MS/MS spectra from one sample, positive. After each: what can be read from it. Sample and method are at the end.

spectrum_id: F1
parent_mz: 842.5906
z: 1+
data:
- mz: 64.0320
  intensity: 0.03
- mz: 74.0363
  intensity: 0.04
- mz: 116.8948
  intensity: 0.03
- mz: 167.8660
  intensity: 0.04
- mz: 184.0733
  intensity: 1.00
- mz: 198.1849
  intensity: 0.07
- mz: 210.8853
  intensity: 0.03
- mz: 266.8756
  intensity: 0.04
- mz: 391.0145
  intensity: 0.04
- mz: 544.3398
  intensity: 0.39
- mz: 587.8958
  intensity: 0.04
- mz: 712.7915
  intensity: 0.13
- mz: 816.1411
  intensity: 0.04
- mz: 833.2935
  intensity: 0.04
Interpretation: Best ion formula, uncertain: C46H85NO10P+. RT = 13.7 min.
Assigned peaks: 544.3398 C28H51NO7P+ | 198.1849 C12H24NO+ | 184.0733 C5H15NO4P+

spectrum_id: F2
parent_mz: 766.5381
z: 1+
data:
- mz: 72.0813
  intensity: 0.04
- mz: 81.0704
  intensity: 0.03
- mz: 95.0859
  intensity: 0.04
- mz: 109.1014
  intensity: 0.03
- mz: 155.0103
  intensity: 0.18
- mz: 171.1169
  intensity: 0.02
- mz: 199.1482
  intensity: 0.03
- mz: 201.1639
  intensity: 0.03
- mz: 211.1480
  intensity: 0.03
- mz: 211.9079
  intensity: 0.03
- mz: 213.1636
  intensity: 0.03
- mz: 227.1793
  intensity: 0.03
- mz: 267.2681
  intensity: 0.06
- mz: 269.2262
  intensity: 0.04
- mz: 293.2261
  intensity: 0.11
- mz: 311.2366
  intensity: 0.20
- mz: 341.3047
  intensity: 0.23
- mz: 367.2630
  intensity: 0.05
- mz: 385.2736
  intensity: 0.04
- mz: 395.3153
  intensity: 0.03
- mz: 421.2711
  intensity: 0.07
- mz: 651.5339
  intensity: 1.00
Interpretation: Best ion formula, uncertain: C43H77NO8P+. Likely class: Glycerophospholipids. RT = 13.7 min.
Assigned peaks: 651.5339 C39H74NO4P+• | 421.2711 C21H42O6P+ | 367.2630 C25H35O2+ | 341.3047 C21H41O3+ | 311.2366 C22H31O+ | 293.2261 C22H29+ | 269.2262 C20H29+ | 267.2681 C18H35O+ | 155.0103 C3H8O5P+

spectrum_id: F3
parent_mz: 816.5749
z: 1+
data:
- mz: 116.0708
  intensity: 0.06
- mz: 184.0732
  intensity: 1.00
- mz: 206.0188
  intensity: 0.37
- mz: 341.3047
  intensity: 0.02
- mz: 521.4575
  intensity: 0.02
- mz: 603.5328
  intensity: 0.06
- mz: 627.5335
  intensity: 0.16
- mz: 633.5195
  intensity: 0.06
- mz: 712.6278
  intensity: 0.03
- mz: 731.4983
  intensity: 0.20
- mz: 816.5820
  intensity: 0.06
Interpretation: Probably PS 38:2, C44H82NO10P, as [M+H]+. RT = 13.8 min.
Assigned peaks: 816.5820 C44H83NO10P+ (precursor) | 627.5335 C41H71O4+ | 184.0732 C5H15NO4P+ | 116.0708 C5H10NO2+

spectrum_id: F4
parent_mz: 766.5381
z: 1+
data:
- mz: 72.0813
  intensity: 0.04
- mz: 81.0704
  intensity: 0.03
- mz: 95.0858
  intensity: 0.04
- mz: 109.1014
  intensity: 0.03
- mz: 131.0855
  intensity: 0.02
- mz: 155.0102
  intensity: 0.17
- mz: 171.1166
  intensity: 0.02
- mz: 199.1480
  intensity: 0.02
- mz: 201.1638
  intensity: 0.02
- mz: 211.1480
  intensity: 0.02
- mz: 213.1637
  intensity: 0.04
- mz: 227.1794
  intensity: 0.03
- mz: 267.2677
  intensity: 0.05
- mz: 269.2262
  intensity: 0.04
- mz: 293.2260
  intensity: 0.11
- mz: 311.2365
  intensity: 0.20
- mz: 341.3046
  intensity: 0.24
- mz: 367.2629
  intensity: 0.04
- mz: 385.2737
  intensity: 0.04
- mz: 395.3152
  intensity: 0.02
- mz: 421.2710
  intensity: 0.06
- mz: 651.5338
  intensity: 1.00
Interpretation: Best ion formula, uncertain: C43H77NO8P+. Likely class: Glycerophospholipids. RT = 13.8 min.
Assigned peaks: 651.5338 C39H74NO4P+• | 421.2710 C21H42O6P+ | 367.2629 C25H35O2+ | 341.3046 C21H41O3+ | 311.2365 C22H31O+ | 293.2260 C22H29+ | 267.2677 C18H35O+ | 155.0102 C3H8O5P+

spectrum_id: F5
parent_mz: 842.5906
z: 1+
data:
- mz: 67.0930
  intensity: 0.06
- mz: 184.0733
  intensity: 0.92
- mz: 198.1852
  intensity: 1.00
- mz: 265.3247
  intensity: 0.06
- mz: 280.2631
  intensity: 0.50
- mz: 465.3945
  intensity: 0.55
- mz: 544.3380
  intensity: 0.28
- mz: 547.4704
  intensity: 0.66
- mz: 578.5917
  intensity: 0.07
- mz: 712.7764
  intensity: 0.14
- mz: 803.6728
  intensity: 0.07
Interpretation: Best ion formula, uncertain: C46H85NO10P+. Likely class: Glycerophospholipids. RT = 13.8 min.
Assigned peaks: 465.3945 C29H53O4+ | 280.2631 C18H34NO+ | 198.1852 C12H24NO+ | 184.0733 C5H15NO4P+

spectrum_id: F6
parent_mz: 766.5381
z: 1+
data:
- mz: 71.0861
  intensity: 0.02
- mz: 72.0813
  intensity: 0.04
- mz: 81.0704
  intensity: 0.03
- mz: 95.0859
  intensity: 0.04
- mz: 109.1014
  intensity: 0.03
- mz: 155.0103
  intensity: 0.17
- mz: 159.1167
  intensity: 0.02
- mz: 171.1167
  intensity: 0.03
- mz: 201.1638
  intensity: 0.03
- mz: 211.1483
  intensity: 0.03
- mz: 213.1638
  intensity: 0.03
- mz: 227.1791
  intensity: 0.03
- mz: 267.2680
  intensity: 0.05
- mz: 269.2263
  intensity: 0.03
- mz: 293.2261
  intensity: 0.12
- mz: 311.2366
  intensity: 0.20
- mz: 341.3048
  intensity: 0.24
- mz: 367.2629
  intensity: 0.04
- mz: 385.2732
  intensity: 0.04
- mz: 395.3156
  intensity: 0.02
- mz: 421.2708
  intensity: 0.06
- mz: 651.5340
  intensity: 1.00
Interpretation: Best ion formula, uncertain: C43H77NO8P+. Likely class: Glycerophospholipids. RT = 13.8 min.
Assigned peaks: 651.5340 C39H74NO4P+• | 421.2708 C21H42O6P+ | 367.2629 C25H35O2+ | 341.3048 C21H41O3+ | 311.2366 C22H31O+ | 293.2261 C22H29+ | 267.2680 C18H35O+ | 155.0103 C3H8O5P+

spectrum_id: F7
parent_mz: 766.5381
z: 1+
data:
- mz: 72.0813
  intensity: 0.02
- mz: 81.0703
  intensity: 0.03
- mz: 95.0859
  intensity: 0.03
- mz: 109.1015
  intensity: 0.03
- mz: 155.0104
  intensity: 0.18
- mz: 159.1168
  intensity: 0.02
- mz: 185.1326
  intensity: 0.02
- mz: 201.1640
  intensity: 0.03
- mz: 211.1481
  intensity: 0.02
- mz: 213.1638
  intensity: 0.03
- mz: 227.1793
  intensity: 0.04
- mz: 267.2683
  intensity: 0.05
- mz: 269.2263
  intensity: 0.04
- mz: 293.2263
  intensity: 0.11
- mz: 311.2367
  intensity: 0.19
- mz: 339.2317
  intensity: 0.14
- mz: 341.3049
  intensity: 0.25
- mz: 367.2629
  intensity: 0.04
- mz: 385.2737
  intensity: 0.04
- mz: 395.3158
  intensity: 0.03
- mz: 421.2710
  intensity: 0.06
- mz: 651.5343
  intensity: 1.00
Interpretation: Best ion formula, uncertain: C43H77NO8P+. Likely class: Glycerophospholipids. RT = 13.9 min.
Assigned peaks: 651.5343 C39H74NO4P+• | 421.2710 C21H42O6P+ | 385.2737 C25H37O3+ | 367.2629 C25H35O2+ | 341.3049 C21H41O3+ | 339.2317 C23H31O2+ | 311.2367 C22H31O+ | 293.2263 C22H29+ | 267.2683 C18H35O+ | 155.0104 C3H8O5P+

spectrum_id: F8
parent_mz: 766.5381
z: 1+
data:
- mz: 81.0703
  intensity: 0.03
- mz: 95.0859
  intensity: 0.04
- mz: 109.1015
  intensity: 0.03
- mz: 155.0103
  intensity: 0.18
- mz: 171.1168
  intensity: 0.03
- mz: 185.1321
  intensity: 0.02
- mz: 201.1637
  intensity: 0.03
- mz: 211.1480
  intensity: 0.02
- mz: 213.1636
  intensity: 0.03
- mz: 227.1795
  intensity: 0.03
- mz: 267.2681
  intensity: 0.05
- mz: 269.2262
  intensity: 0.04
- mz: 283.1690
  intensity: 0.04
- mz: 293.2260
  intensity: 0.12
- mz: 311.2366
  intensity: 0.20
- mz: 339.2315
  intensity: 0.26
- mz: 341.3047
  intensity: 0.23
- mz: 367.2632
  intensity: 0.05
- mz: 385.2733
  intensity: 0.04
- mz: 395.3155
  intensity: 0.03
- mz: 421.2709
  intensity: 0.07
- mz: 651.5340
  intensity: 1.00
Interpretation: Best ion formula, uncertain: C43H77NO8P+. Likely class: Glycerophospholipids. RT = 13.9 min.
Assigned peaks: 651.5340 C39H74NO4P+• | 421.2709 C21H42O6P+ | 385.2733 C25H37O3+ | 367.2632 C25H35O2+ | 341.3047 C21H41O3+ | 339.2315 C23H31O2+ | 311.2366 C22H31O+ | 293.2260 C22H29+ | 267.2681 C18H35O+ | 155.0103 C3H8O5P+

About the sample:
Organism or sample type: Saccharomyces cerevisiae
Instrument: Q Exactive
Run details: method: LC-MS PRM, Q Exactive HF, C18 reverse phase; material: yeast lipid extract spiked with target lipid standards
Data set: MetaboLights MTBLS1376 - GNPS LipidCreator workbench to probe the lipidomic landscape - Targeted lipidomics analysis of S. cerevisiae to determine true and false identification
Tags: GNPS Metabolomics MetaboLights
